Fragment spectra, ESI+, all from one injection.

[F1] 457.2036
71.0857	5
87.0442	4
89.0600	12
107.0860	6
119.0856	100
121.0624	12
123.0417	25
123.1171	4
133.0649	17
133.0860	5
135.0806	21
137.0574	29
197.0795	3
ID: By mass alone: 135.0806 C9H11O+, 119.0856 C9H11+, 107.0860 C8H11+, 89.0600 C4H9O2+, 71.0857 C5H11+. Candidate ion formulas, none certain: C20H34NaO10+ 0.10. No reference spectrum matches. Retention 5.5 min.

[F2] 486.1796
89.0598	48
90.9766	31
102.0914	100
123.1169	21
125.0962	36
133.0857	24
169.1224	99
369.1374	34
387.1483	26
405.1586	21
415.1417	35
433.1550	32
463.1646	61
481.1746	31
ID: By mass alone: 169.1224 C10H17O2+, 133.0857 C6H13O3+, 125.0962 C8H13O+, 102.0914 C5H12NO+, 89.0598 C4H9O2+. Formula: undetermined. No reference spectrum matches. Retention 3.8 min.

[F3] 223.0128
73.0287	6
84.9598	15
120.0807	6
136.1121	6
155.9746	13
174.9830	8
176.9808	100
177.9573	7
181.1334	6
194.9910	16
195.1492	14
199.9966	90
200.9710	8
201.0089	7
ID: By mass alone: 73.0287 C3H5O2+. Formula: undetermined. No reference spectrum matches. Retention 0.6 min.

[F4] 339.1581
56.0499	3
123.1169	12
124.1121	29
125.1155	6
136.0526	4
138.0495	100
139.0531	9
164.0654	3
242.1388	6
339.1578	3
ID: Best ion formula, uncertain: C19H24NaO4+. This ion alone may not settle the call. Much of the strong signal is not assigned to this ion. Retention 5.3 min.

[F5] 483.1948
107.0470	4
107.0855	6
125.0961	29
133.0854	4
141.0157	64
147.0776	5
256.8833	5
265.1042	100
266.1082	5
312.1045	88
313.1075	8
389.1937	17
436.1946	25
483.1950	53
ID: By mass alone: 125.0961 C8H13O+, 107.0855 C8H11+. Candidate ion formulas, none certain: C20H32N2NaO10+ 0.44. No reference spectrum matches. Retention 5.3 min.

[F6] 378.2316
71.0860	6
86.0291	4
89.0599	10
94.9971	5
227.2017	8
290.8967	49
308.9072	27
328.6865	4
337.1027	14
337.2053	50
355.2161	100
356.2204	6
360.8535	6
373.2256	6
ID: By mass alone: 89.0599 C4H9O2+, 71.0860 C5H11+. Formula: undetermined. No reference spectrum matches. Retention 7.1 min.

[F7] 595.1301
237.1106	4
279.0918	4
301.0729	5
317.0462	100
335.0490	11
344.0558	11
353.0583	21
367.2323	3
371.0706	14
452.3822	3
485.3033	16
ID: Candidate ion formulas, none certain: C23H29N2NaO13P+ 0.09. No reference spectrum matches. Retention 2.3 min.

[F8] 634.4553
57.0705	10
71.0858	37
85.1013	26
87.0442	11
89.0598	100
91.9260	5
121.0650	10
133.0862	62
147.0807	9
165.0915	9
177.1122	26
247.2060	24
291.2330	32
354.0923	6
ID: Tentatively Nonoxynol-9, CCCCCCCCCc1ccc(OCCOCCOCCOCCOCCOCCOCCOCCOCCO)cc1 (C33H60O10, [M+NH4]+). Retention 6.8 min.
Chance of each structure for C33H60O10 [M+NH4]+: Nonoxynol-9, CCCCCCCCCc1ccc(OCCOCCOCCOCCOCCOCCOCCOCCOCCO)cc1 (0.52); CCCCCCC(C)(C)c1ccc(OCCOCCOCCOCCOCCOCCOCCOCCOCCO)cc1 (0.08); CCC(C)CC(C)(CC)c1ccc(OCCOCCOCCOCCOCCOCCOCCOCCOCCO)cc1 (0.06); CCC(C)CCC(CC)c1ccc(OCCOCCOCCOCCOCCOCCOCCOCCOCCO)cc1 (0.06); other (0.28)

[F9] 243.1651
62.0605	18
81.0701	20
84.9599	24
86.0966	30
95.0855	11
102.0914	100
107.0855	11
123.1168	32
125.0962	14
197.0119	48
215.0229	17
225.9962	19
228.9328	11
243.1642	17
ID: By mass alone: 86.0966 C5H12N+, 62.0605 C2H8NO+. Formula: undetermined. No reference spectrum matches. Retention 2.9 min.

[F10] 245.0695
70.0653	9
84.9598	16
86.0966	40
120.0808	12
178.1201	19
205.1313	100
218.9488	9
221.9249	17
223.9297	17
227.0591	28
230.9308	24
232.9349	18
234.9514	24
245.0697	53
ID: Precursor loses H2O to 227.0591. By mass alone: 120.0808 C8H10N+, 86.0966 C5H12N+, 70.0653 C4H8N+. Formula: undetermined. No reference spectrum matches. Retention 3.2 min.

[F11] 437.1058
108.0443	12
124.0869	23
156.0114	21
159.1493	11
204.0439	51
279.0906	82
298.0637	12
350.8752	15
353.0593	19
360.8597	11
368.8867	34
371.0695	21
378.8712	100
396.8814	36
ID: By mass alone: 159.1493 C8H19N2O+, 124.0869 C6H10N3+, 108.0443 C6H6NO+. Formula: undetermined. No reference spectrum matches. Retention 2.3 min.

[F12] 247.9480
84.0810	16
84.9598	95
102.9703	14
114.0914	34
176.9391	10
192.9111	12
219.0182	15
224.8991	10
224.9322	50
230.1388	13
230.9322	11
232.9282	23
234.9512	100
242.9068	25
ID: Reads as inorganic or metal-containing ion. Retention 0.3 min.

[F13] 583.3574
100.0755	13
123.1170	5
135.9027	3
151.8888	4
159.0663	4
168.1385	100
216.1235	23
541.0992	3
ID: By mass alone: 168.1385 C10H18NO+, 123.1170 C9H15+, 100.0755 C5H10NO+. Formula: undetermined. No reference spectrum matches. Retention 3.3 min.

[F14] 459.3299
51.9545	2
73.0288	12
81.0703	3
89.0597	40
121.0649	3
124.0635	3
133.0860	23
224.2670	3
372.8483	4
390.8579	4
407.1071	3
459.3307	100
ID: By mass alone: 133.0860 C6H13O3+, 121.0649 C8H9O+, 89.0597 C4H9O2+, 81.0703 C6H9+, 73.0288 C3H5O2+. Formula: undetermined. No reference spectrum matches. Retention 6.6 min.

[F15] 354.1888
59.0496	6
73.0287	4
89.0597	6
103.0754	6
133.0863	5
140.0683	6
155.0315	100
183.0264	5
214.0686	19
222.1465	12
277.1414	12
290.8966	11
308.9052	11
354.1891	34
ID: Precursor loses C5H8O4 to 222.1465. Best ion formula, uncertain: C16H29NNaO6+. This ion alone may not settle the call. Retention 3.5 min.

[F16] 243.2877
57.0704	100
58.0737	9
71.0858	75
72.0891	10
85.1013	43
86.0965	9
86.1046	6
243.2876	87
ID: Composition C16H36N+; not identified further. What was isolated is the M+1 isotope of that ion. Retention 6.8 min.

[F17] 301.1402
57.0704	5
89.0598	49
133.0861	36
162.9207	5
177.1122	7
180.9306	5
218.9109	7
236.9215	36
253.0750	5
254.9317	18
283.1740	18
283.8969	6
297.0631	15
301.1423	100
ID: Best ion formula, uncertain: C16H22NaO4+. This ion alone may not settle the call. Retention 6.6 min.

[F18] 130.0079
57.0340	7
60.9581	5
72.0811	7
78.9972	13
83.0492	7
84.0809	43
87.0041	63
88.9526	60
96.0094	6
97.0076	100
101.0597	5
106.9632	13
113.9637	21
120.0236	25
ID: By mass alone: 57.0340 C3H5O+. Formula: undetermined. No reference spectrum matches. Retention 3.8 min.

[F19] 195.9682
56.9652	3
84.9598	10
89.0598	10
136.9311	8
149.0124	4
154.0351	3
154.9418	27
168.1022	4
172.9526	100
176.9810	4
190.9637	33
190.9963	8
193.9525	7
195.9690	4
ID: Reads as inorganic or metal-containing ion. Retention 0.3 min.

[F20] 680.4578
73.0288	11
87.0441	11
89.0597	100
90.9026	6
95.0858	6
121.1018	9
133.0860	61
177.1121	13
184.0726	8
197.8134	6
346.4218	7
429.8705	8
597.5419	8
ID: Candidate ion formulas, none certain: C34H66NO12+ 0.57. Top candidate: [M+NH4]+ of C34H62O12. If C34H66NO12+: fragments: 177.1121 C8H17O4+, 133.0860 C6H13O3+, 121.1018 C9H13+, 89.0597 C4H9O2+, 87.0441 C4H7O2+, 73.0288 C3H5O2+. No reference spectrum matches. Retention 5.6 min.

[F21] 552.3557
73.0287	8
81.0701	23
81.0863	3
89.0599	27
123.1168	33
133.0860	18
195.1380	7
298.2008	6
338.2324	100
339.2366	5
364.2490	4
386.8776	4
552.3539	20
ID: By mass alone: 133.0860 C6H13O3+, 123.1168 C9H15+, 89.0599 C4H9O2+, 81.0701 C6H9+, 73.0287 C3H5O2+. Formula: undetermined. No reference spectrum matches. Retention 5.1 min.

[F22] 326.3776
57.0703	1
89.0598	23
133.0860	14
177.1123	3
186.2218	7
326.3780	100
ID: Peaks explained: 186.2218 C12H28N+, 57.0703 C4H9+. Composition C22H48N+; not identified further. Retention 7.4 min.

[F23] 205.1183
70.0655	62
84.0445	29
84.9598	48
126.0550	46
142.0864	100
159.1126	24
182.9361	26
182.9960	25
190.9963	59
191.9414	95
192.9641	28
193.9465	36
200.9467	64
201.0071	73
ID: Precursor loses CH2O2 to 159.1126. Composition C8H17N2O4+; not identified further. Much of the strong signal is not assigned to this ion. Retention 0.4 min.

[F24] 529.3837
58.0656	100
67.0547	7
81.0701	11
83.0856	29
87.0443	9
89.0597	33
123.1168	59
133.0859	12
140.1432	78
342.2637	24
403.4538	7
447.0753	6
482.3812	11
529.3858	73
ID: Peaks explained: 342.2637 C19H36NO4+, 140.1432 C9H18N+, 123.1168 C9H15+, 83.0856 C6H11+, 81.0701 C6H9+, 58.0656 C3H8N+. C28H53N2O7+; most likely C28H52N2O7 as [M+H]+. No structure assigned. Retention 5.2 min.

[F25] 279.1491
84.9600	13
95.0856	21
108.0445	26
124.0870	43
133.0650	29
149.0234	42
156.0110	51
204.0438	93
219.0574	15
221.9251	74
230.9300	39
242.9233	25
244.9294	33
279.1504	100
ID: By mass alone: 108.0445 C6H6NO+, 95.0856 C7H11+. Formula: undetermined. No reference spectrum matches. Retention 5.3 min.

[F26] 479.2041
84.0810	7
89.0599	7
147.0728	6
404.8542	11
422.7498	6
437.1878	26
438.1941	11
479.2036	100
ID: By mass alone: 89.0599 C4H9O2+, 84.0810 C5H10N+. Formula: undetermined. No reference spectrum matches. Retention 6.0 min.

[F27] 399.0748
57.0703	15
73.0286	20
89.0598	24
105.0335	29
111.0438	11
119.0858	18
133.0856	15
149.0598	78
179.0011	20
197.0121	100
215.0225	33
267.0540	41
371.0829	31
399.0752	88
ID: Candidate ion formulas, none certain: C17H19O9S+ 0.80. Top candidate: [M+H]+ of C17H18O9S. If C17H19O9S+: fragments: 267.0540 C9H15O7S+, 215.0225 C5H11O7S+, 197.0121 C5H9O6S+, 149.0598 C9H9O2+. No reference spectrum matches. Retention 5.7 min.

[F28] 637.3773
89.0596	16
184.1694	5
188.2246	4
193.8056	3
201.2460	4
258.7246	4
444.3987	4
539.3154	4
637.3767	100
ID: Composition C29H58NaO13+; not identified further. This ion alone may not settle the call. Retention 4.3 min.

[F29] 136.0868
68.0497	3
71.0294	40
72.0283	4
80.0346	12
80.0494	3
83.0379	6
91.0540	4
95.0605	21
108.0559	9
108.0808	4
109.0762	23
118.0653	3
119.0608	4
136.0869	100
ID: Precursor loses NH3 to 119.0608, HCN to 109.0762, C2H4 to 108.0559. Composition C7H10N3+; not identified further. Retention 7.8 min.

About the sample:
Instrument: Q Exactive
Study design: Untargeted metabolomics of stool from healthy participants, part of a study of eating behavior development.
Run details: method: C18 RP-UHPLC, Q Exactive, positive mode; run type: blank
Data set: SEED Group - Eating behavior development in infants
Tags: Metabolomics
